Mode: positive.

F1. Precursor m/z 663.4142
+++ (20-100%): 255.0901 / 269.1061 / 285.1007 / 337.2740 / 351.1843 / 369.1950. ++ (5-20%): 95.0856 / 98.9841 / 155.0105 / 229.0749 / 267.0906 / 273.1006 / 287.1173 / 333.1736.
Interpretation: Low-mass fragments fit 95.0856 C7H11+. Observed at 340 s.

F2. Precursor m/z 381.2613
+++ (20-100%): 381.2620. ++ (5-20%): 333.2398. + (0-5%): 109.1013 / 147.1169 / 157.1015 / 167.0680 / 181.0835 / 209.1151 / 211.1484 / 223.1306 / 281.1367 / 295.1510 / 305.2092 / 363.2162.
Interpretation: Tentative composition C20H38NaO5+. Confidence 0.52. Observed at 327 s.
Peak formulas, by exact mass: 381.2620: C20H38NaO5+ precursor; 333.2398: C19H34NaO3+ (CH4O2 lost); 305.2092: C17H30NaO3+ (C3H8O2 lost); 295.1510: C14H24NaO5+ (C6H14 lost); 281.1367: C13H22NaO5+; 223.1306: C11H20NaO3+; 209.1151: C10H18NaO3+; 181.0835: C8H14NaO3+; 167.0680: C7H12NaO3+; 157.1015: C12H13+; 147.1169: C11H15+; 109.1013: C8H13+

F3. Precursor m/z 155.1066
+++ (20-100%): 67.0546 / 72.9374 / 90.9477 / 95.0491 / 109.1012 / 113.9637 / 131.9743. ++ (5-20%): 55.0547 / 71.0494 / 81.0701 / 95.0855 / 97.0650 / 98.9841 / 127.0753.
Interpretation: Likely formula C9H14O2 ([M+H]+, ion C9H15O2+). Some main peaks are unassigned, so the spectrum may be mixed. Observed at 331 s.

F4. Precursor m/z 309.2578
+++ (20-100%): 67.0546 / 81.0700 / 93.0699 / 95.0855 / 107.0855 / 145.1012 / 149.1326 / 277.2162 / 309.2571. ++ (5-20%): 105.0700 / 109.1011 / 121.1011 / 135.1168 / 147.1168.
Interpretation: Low-mass fragments fit 149.1326 C11H17+, 147.1168 C11H15+, 145.1012 C11H13+, 135.1168 C10H15+, 109.1011 C8H13+, 107.0855 C8H11+, 105.0700 C8H9+, 95.0855 C7H11+, 93.0699 C7H9+, 81.0700 C6H9+, 67.0546 C5H7+. Observed at 328 s.

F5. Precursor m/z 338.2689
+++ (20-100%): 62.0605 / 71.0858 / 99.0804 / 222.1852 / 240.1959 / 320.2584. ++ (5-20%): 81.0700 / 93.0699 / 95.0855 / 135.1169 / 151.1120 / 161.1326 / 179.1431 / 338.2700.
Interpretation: Likely the lipid NAE 18:3;O (C20H35NO3, [M+H]+). Confidence 0.81. Observed at 341 s.
Peak formulas, by exact mass: 338.2700: C20H36NO3+ precursor; 320.2584: C20H34NO2+ (H2O lost); 240.1959: C14H26NO2+ (C6H10O lost); 222.1852: C14H24NO+; 179.1431: C12H19O+; 161.1326: C12H17+; 151.1120: C10H15O+; 135.1169: C10H15+; 99.0804: C6H11O+; 95.0855: C7H11+; 93.0699: C7H9+; 81.0700: C6H9+; 71.0858: C5H11+; 62.0605: C2H8NO+

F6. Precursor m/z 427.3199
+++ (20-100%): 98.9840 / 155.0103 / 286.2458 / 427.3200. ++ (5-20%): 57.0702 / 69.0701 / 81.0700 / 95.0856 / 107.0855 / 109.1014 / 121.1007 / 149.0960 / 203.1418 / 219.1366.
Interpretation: The ion is C28H43O3+. A better scan would help confirm this. Observed at 331 s.

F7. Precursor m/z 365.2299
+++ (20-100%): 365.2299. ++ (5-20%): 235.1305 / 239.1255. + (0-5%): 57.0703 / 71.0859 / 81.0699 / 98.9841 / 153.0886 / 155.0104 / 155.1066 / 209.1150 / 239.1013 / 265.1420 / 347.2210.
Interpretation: Likely formula C19H34O5 ([M+Na]+, ion C19H34NaO5+). Confidence 0.73. Observed at 335 s.
Peak formulas, by exact mass: 365.2299: C19H34NaO5+ precursor; 239.1255: C11H20NaO4+; 235.1305: C12H20NaO3+; 209.1150: C10H18NaO3+; 153.0886: C7H14NaO2+; 81.0699: C6H9+; 71.0859: C5H11+

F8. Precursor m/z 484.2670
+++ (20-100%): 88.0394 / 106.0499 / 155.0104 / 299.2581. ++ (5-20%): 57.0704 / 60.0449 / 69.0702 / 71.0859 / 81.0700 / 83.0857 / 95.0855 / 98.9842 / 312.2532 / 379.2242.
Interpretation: A weak lead: LPS 15:0, C21H42NO9P, [M+H]+. Confidence 0.60. Observed at 343 s.
Peak formulas, by exact mass: 379.2242: C18H36O6P+; 312.2532: C18H34NO3+; 299.2581: C18H35O3+; 155.0104: C3H8O5P+; 106.0499: C3H8NO3+; 98.9842: H4O4P+; 95.0855: C7H11+; 88.0394: C3H6NO2+; 83.0857: C6H11+; 81.0700: C6H9+; 71.0859: C5H11+; 69.0702: C5H9+; 60.0449: C2H6NO+; 57.0704: C4H9+

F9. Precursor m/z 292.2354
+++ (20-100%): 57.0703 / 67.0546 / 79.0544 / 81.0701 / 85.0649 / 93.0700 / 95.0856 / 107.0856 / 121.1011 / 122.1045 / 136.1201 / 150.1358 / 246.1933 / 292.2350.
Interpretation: The ion is C19H31O2+. Likely class: Fatty Acyls. What was isolated is the M+1 isotope of that ion. Confidence 0.98. Observed at 345 s.

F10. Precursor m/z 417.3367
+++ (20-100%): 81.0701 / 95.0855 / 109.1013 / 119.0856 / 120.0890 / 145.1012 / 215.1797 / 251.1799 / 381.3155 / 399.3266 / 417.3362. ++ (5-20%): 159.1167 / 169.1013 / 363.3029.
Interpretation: Likely formula C27H48O5 ([M+H-2H2O]+, ion C27H45O3+). Likely class: Steroids and steroid derivatives. Confidence 0.83. Observed at 340 s.
Peak formulas, by exact mass: 417.3362: C27H45O3+ precursor; 399.3266: C27H43O2+ (H2O lost); 381.3155: C27H41O+ (2 H2O lost); 215.1797: C16H23+; 169.1013: C13H13+; 159.1167: C12H15+; 145.1012: C11H13+; 119.0856: C9H11+; 109.1013: C8H13+; 95.0855: C7H11+; 81.0701: C6H9+
Possible structures for C27H48O5 [M+H-2H2O]+ (probability): CC(CO)CC(O)CC(C)C1CCC2C3C(O)CC4CC(O)CCC4(C)C3CC(O)C12C: 6%; Latimerol, CC(CCCC(CO)CO)C1CCC2C3C(O)CC4CC(O)CCC4(C)C3CC(O)C12C: 5%; 5beta-Bufol, CC(CCCC(C)(O)CO)C1CCC2C3C(O)CC4CC(O)CCC4(C)C3CC(O)C12C: 4%; something else: 85%

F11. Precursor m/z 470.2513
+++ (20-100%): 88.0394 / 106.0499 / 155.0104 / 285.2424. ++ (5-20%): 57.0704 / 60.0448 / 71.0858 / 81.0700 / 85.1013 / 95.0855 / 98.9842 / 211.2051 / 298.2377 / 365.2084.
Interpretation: A weak lead: LPS 14:0, C20H40NO9P, [M+H]+. Confidence 0.59. Observed at 331 s.
Peak formulas, by exact mass: 365.2084: C17H34O6P+; 298.2377: C17H32NO3+; 285.2424: C17H33O3+; 211.2051: C14H27O+; 155.0104: C3H8O5P+; 106.0499: C3H8NO3+; 98.9842: H4O4P+; 95.0855: C7H11+; 88.0394: C3H6NO2+; 85.1013: C6H13+; 81.0700: C6H9+; 71.0858: C5H11+; 60.0448: C2H6NO+; 57.0704: C4H9+

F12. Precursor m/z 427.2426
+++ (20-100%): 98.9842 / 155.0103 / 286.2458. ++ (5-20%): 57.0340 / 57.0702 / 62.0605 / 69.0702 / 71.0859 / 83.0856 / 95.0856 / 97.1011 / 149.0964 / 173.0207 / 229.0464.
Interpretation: Low-mass fragments fit 149.0964 C10H13O+, 97.1011 C7H13+, 95.0856 C7H11+, 83.0856 C6H11+, 71.0859 C5H11+, 69.0702 C5H9+, 62.0605 C2H8NO+, 57.0702 C4H9+, 57.0340 C3H5O+. Observed at 334 s.

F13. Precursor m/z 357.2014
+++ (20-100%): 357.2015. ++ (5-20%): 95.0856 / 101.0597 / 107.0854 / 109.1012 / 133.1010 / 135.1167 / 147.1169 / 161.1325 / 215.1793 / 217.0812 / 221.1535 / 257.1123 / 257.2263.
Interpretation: Formula candidates: C19H34O2PS+, score 0.61. If right, neutral C19H33O2PS, [M+H]+. Low-mass fragments fit 161.1325 C12H17+, 147.1169 C11H15+, 135.1167 C10H15+, 133.1010 C10H13+, 109.1012 C8H13+, 107.0854 C8H11+, 101.0597 C5H9O2+, 95.0856 C7H11+. Observed at 338 s.

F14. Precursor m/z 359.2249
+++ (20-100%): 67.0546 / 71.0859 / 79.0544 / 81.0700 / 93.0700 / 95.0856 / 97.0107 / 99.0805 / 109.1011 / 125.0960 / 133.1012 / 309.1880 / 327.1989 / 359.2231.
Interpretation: Formula candidates: C19H35O4S+, score 0.75. If right, neutral C19H34O4S, [M+H]+. If C19H35O4S+: fragment formulas: 327.1989 C18H31O3S+, 309.1880 C18H29O2S+, 133.1012 C10H13+, 125.0960 C8H13O+, 109.1011 C8H13+, 99.0805 C6H11O+, 97.0107 C5H5S+, 95.0856 C7H11+, 93.0700 C7H9+, 81.0700 C6H9+, 79.0544 C6H7+, 71.0859 C5H11+, 67.0546 C5H7+. Neutral losses: CH4O to 327.1989. Observed at 325 s.

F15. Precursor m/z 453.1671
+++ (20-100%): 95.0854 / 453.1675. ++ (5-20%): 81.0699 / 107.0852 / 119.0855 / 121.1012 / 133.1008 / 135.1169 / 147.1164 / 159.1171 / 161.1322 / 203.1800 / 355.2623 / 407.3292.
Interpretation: Tentative composition C24H30KO6+. Confidence 0.66. Observed at 336 s.
Peak formulas, by exact mass: 453.1675: C24H30KO6+ precursor; 203.1800: C15H23+; 161.1322: C12H17+; 159.1171: C12H15+; 147.1164: C11H15+; 135.1169: C10H15+; 133.1008: C10H13+; 119.0855: C9H11+; 107.0852: C8H11+; 95.0854: C7H11+; 81.0699: C6H9+

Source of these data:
Source given for the study: environmental samples
Instrument: Q Exactive
Method: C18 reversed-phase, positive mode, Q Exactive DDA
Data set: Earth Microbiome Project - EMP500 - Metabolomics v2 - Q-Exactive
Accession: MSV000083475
